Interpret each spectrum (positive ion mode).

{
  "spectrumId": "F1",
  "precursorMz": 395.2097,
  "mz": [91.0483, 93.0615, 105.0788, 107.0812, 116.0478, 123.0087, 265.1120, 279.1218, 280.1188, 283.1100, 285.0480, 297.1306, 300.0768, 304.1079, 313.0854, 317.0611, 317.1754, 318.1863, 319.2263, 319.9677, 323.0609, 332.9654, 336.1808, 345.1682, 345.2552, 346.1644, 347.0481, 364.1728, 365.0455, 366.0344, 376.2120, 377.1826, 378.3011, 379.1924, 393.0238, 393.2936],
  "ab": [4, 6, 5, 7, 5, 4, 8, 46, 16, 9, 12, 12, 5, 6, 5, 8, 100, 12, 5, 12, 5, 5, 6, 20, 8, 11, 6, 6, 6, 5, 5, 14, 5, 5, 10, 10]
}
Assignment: Tentative formulas, best first: C22H27N4O3+ (53% of fragment height). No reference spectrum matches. It comes off at 21.5 min.

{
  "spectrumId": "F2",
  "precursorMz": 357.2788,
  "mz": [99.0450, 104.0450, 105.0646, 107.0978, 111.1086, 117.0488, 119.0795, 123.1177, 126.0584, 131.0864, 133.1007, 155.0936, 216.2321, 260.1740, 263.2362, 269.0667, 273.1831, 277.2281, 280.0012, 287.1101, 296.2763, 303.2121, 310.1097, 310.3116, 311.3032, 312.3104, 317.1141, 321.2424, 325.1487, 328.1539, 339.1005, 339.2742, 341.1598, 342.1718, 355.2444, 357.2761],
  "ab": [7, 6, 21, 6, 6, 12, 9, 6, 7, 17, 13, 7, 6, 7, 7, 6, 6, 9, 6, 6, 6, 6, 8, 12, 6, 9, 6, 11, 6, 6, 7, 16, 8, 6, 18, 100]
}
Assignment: Low-mass fragments fit 133.1007 C10H13+, 105.0646 C3H9N2O2+. No formula scored well. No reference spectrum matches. It comes off at 21.6 min.

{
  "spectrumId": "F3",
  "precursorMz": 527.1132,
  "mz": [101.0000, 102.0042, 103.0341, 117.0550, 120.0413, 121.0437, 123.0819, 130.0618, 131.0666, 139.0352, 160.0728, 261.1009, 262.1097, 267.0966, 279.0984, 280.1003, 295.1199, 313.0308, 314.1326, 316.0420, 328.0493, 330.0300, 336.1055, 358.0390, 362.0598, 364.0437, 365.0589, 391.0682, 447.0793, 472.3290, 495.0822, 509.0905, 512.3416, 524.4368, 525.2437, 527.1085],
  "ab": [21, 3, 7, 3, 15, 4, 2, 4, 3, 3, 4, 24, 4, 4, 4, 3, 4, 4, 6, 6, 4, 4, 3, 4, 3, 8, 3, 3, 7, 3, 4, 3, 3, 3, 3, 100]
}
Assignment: Neutral losses: CH4O to 495.0822, C6H10O5 to 365.0589. Low-mass fragments fit 117.0550 C5H9O3+. No formula scored well. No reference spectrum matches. It comes off at 21.7 min.

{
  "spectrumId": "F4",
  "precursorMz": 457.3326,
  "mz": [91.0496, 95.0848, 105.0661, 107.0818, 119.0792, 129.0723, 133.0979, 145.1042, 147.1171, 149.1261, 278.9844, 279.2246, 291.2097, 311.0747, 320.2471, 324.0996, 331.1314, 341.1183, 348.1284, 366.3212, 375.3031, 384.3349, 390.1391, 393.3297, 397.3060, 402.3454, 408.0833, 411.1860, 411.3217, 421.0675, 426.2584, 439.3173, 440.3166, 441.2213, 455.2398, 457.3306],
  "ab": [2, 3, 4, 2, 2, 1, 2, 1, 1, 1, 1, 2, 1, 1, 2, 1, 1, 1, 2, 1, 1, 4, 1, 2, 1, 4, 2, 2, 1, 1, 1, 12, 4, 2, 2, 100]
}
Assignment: Tentative composition C29H45O4+. It comes off at 21.8 min.

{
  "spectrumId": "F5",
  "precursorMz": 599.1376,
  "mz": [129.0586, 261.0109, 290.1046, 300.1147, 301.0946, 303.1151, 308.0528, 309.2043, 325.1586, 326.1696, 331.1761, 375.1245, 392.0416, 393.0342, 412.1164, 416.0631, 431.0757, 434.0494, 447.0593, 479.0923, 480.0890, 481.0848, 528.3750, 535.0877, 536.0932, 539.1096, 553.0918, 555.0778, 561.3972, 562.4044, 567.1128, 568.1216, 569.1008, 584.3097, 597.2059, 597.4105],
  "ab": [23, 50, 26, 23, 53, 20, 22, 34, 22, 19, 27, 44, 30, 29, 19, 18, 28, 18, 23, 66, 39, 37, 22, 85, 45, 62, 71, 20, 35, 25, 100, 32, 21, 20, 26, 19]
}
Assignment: Neutral losses: C2H6O to 553.0918, C2H4O2 to 539.1096. No formula scored well. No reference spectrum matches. It comes off at 21.9 min.

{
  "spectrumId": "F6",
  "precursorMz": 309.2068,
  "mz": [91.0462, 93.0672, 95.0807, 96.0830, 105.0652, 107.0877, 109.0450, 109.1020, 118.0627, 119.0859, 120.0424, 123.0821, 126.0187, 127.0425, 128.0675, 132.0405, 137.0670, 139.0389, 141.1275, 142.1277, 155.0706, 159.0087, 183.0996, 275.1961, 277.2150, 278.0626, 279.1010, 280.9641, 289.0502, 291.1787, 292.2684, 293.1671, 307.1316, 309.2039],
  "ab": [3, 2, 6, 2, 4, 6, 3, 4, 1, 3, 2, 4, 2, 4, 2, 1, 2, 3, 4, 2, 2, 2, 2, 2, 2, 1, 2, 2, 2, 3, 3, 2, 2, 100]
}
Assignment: Tentative composition C18H29O4+. This spectrum alone may not be enough to confirm it. It comes off at 21.9 min.

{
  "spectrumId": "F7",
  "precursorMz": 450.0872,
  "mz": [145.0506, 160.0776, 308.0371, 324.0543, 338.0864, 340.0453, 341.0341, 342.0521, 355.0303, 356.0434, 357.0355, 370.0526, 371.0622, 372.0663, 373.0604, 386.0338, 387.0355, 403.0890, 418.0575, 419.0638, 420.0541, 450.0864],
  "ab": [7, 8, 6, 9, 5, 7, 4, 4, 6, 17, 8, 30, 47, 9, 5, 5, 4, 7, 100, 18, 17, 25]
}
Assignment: Neutral losses: CH4O to 418.0575. Tentative formulas, best first: C20H20NO9S+ (87% of fragment height). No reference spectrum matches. It comes off at 21.9 min.

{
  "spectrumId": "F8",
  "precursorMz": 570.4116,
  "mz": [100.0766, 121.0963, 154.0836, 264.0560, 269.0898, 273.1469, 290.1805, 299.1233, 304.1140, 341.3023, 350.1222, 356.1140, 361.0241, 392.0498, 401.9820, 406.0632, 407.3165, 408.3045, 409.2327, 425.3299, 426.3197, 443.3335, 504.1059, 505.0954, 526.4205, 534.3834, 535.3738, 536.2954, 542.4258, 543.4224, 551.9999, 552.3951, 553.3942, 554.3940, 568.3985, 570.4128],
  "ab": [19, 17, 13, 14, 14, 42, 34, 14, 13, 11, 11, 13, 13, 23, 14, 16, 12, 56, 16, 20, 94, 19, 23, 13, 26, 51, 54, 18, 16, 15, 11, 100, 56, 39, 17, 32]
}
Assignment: Neutral losses: H2O to 552.3951, CO2 to 526.4205. Low-mass fragments fit 121.0963 C4H13N2O2+. No formula scored well. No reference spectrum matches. It comes off at 21.9 min.

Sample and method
Organism: Paracoccus homiensis
MS platform: micrOTOF-Q II
Preparation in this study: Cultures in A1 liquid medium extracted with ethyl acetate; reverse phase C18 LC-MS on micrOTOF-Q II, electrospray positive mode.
Medium: A1 liquid medium
Extract: ethyl acetate
Material: bacterial culture extract
Method: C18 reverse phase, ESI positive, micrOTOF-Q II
Insecticidal activity class: C
Data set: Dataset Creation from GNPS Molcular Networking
